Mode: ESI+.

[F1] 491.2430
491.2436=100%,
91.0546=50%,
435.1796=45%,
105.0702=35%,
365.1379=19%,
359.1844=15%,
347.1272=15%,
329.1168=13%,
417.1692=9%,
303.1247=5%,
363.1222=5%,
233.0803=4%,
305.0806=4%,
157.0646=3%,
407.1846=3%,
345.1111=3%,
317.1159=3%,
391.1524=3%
Best ion formula, uncertain: C30H35O6+. Retention time: 473 s.
Chance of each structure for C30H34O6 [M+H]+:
0.28 CC(C)CC1C2=C(Oc3c(C(=O)CCc4ccccc4)c(O)cc(O)c31)C(C)(C)C(=O)C(C)(C)C2=O
0.12 CC(C)CC1C2=C(Oc3cc(O)c(C(=O)CCc4ccccc4)c(O)c31)C(C)(C)C(=O)C(C)(C)C2=O
0.60 something else
Peaks:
91.0546 C7H7+
105.0702 C8H9+
157.0646 C11H9O+
233.0803 C13H13O4+
305.0806 C19H13O4+
329.1168 C22H17O3+
347.1272 C22H19O4+
359.1844 C21H27O5+
363.1222 C22H19O5+
365.1379 C22H21O5+
407.1846 C25H27O5+
417.1692 C26H25O5+
435.1796 C26H27O6+
491.2436 C30H35O6+ precursor

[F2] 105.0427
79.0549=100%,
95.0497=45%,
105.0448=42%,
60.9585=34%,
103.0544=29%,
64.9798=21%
Unknown. Retention time: 473 s.

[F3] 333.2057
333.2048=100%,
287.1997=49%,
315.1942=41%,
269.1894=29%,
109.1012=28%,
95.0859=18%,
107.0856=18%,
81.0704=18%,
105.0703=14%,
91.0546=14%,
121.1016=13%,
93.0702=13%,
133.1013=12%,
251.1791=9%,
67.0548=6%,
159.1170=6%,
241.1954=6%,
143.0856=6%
Ion C20H29O4+, likely [M+H]+ of C20H28O4; structure open. Retention time: 465 s.
Peaks:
67.0548 C5H7+
81.0704 C6H9+
91.0546 C7H7+
93.0702 C7H9+
95.0859 C7H11+
105.0703 C8H9+
107.0856 C8H11+
109.1012 C8H13+
121.1016 C9H13+
133.1013 C10H13+
143.0856 C11H11+
159.1170 C12H15+
241.1954 C18H25+
251.1791 C19H23+
269.1894 C19H25O+
333.2048 C20H29O4+ precursor

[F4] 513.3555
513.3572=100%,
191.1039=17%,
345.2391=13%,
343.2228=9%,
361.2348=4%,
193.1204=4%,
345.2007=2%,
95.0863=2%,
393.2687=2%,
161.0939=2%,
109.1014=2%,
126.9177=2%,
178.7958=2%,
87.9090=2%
Ion C30H50NaO5+, likely [M+Na]+ of C30H50O5; structure open. Retention time: 473 s.
Peaks:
95.0863 C7H11+
109.1014 C8H13+
161.0939 C9H14NaO+
191.1039 C10H16NaO2+
193.1204 C10H18NaO2+
345.2391 C20H34NaO3+
361.2348 C20H34NaO4+
513.3572 C30H50NaO5+ precursor

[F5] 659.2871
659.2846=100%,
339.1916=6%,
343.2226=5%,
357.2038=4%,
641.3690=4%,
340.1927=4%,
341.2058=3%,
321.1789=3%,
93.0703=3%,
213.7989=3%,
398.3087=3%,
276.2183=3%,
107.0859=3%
Best ion formula, uncertain: C33H50NaO8P2+. This ion alone may not settle the call. Retention time: 491 s.

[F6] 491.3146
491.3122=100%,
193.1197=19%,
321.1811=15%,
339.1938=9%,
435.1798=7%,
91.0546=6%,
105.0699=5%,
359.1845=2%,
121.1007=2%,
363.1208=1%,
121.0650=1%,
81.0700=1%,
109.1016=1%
Low-mass fragments fit 121.1007 C9H13+, 121.0650 C8H9O+, 109.1016 C8H13+, 105.0699 C8H9+, 91.0546 C7H7+, 81.0700 C6H9+. Retention time: 469 s.

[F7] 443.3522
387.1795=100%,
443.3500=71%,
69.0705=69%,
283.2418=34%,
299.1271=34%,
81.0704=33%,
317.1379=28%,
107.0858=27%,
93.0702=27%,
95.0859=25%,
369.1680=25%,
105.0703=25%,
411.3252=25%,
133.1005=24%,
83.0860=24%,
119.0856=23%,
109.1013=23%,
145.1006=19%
Composition C29H47O3+; not identified further. Likely class: Steroids and steroid derivatives. Retention time: 465 s.
Peaks:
69.0705 C5H9+
81.0704 C6H9+
83.0860 C6H11+
93.0702 C7H9+
95.0859 C7H11+
105.0703 C8H9+
107.0858 C8H11+
109.1013 C8H13+
119.0856 C9H11+
133.1005 C10H13+
145.1006 C11H13+
283.2418 C21H31+
411.3252 C28H43O2+
443.3500 C29H47O3+ precursor

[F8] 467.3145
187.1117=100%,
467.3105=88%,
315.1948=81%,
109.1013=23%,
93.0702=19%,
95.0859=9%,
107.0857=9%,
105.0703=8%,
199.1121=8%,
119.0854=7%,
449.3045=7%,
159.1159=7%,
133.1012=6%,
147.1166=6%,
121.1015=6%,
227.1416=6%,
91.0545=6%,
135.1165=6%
Tentative formulas, best first: C30H43O4+ (score 0.69, explains 89%); C23H48O7P+ (score 0.24, explains 96%). Assuming C30H43O4+: fragments: 449.3045 C30H41O3+, 315.1948 C20H27O3+, 199.1121 C14H15O+, 187.1117 C13H15O+, 147.1166 C11H15+, 135.1165 C10H15+, 133.1012 C10H13+, 121.1015 C9H13+, 119.0854 C9H11+, 109.1013 C8H13+, 107.0857 C8H11+, 105.0703 C8H9+, 95.0859 C7H11+, 93.0702 C7H9+, 91.0545 C7H7+. Retention time: 474 s.

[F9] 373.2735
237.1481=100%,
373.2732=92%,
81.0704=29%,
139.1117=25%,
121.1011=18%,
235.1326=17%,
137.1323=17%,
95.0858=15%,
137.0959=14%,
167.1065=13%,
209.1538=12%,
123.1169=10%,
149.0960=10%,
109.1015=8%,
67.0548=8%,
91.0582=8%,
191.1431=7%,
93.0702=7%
Ion C24H37O3+, likely [M+H]+ of C24H36O3; structure open. Retention time: 503 s.
Peaks:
67.0548 C5H7+
81.0704 C6H9+
93.0702 C7H9+
95.0858 C7H11+
109.1015 C8H13+
121.1011 C9H13+
123.1169 C9H15+
137.0959 C9H13O+
137.1323 C10H17+
139.1117 C9H15O+
149.0960 C10H13O+
167.1065 C10H15O2+
191.1431 C13H19O+
209.1538 C13H21O2+
235.1326 C14H19O3+
237.1481 C14H21O3+
373.2732 C24H37O3+ precursor

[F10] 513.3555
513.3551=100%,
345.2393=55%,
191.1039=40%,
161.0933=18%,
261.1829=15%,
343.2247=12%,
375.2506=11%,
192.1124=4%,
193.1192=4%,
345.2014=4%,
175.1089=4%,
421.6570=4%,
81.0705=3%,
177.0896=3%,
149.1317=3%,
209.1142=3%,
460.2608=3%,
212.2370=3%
Ion C30H50NaO5+, likely [M+Na]+ of C30H50O5; structure open. Retention time: 495 s.
Peaks:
81.0705 C6H9+
149.1317 C11H17+
161.0933 C9H14NaO+
175.1089 C10H16NaO+
177.0896 C9H14NaO2+
191.1039 C10H16NaO2+
193.1192 C10H18NaO2+
209.1142 C10H18NaO3+
261.1829 C15H26NaO2+
343.2247 C20H32NaO3+
345.2393 C20H34NaO3+
375.2506 C21H36NaO4+
513.3551 C30H50NaO5+ precursor

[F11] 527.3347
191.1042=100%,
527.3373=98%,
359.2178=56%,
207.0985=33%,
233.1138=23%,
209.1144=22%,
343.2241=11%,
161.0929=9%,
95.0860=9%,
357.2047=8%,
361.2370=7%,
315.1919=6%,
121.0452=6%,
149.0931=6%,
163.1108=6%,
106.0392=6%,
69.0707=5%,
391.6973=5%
Ion C30H48NaO6+, likely [M+Na]+ of C30H48O6; structure open. Retention time: 494 s.
Peaks:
69.0707 C5H9+
95.0860 C7H11+
149.0931 C8H14NaO+
161.0929 C9H14NaO+
191.1042 C10H16NaO2+
207.0985 C10H16NaO3+
209.1144 C10H18NaO3+
343.2241 C20H32NaO3+
357.2047 C20H30NaO4+
361.2370 C22H33O4+
527.3373 C30H48NaO6+ precursor

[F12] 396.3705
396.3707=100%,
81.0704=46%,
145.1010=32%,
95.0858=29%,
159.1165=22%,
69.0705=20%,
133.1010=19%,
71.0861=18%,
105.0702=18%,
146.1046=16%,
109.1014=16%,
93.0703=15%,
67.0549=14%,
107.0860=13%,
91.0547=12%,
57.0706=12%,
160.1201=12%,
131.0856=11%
Ion C29H47+, likely [M+H-2H2O]+ of C29H50O2; structure open. What was isolated is the M+1 isotope of that ion. Retention time: 468 s.

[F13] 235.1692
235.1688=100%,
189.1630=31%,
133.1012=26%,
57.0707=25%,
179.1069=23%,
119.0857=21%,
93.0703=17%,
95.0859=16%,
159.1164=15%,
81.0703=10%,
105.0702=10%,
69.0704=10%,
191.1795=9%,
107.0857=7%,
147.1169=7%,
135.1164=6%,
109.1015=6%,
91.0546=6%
Ion C15H23O2+, likely [M+H]+ of C15H22O2; structure open. Retention time: 473 s.
Peaks:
57.0707 C4H9+
69.0704 C5H9+
81.0703 C6H9+
91.0546 C7H7+
93.0703 C7H9+
95.0859 C7H11+
105.0702 C8H9+
107.0857 C8H11+
109.1015 C8H13+
119.0857 C9H11+
133.1012 C10H13+
135.1164 C10H15+
147.1169 C11H15+
159.1164 C12H15+
179.1069 C11H15O2+
191.1795 C14H23+
235.1688 C15H23O2+ precursor

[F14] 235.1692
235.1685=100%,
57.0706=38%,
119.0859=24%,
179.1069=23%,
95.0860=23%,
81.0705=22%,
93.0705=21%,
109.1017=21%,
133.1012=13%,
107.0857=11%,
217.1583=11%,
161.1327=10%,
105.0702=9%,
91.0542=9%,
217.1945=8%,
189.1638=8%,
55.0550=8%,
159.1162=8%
Composition C15H23O2+; not identified further. A better scan would help confirm this. Retention time: 497 s.
Peaks:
55.0550 C4H7+
57.0706 C4H9+
81.0705 C6H9+
91.0542 C7H7+
93.0705 C7H9+
95.0860 C7H11+
105.0702 C8H9+
107.0857 C8H11+
109.1017 C8H13+
119.0859 C9H11+
133.1012 C10H13+
159.1162 C12H15+
161.1327 C12H17+
179.1069 C11H15O2+
189.1638 C14H21+
217.1583 C15H21O+
235.1685 C15H23O2+ precursor

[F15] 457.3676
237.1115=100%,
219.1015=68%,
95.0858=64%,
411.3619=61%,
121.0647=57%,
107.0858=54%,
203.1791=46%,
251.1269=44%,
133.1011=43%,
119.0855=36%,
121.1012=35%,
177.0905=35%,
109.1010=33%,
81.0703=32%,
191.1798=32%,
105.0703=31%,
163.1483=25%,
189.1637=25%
Composition C30H49O3+; not identified further. Retention time: 503 s.
Peaks:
81.0703 C6H9+
95.0858 C7H11+
105.0703 C8H9+
107.0858 C8H11+
109.1010 C8H13+
119.0855 C9H11+
121.0647 C8H9O+
121.1012 C9H13+
133.1011 C10H13+
163.1483 C12H19+
177.0905 C11H13O2+
189.1637 C14H21+
191.1798 C14H23+
203.1791 C15H23+
219.1015 C13H15O3+
411.3619 C29H47O+

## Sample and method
Instrument: Q Exactive Plus
Sample metadata: material: backyard soil; setting: city: Ladera Ranch; extract: methanol/dichloromethane/ethyl acetate/acetonitrile 1:1:1:1; state: CA; method: C18 reverse phase, positive mode, Q Exactive Plus
Project: Universtiy of Oklahoma USA soils 2019
MassIVE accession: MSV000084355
